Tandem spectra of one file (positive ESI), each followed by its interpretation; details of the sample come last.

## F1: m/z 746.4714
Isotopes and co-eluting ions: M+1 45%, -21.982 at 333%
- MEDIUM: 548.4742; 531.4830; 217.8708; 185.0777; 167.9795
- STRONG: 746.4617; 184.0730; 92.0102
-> Formula candidates: C40H70NNaO8P+ (90% of fragment height). The first would be C40H70NO8P as [M+Na]+. RT 1143 s. Collision energy 30.

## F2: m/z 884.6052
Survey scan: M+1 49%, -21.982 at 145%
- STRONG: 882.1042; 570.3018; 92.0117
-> Ion formula C46H87NNaO13+; adduct and structure open. Another ion of the same compound would help confirm this. RT 1145 s. Collision energy 30.

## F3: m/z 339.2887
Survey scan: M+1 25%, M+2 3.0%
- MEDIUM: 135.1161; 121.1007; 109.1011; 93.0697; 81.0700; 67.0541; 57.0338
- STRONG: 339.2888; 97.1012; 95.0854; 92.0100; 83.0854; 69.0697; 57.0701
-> Ion formula C21H39O3+; adduct and structure open. Likely class: Glycerolipids. Confidence 1.00. RT 1142 s. Collision energy 30.

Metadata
Sample origin: Mus musculus
Mass spectrometer: Thermo Q Exactive Orbitrap
Preparation in this study: Modified Folch extraction (methanol/chloroform/water 5:5:2) with internal standards; UHPLC on Accucore C30 column, Q Exactive Orbitrap, positive mode, full MS 200-2000 m/z with data-dependent MS2.
Dose: 100 uM
Treatment: even-chain fatty acid mix (FA 16:0, FA 16:1(9Z))
Material: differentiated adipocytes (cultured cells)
Genotype: wild type
Time: 96 h
Strain: 3T3-L1
Dataset: Quantifying acyl-chain diversity in isobaric compound lipids containing monomethyl branched-chain fatty acids
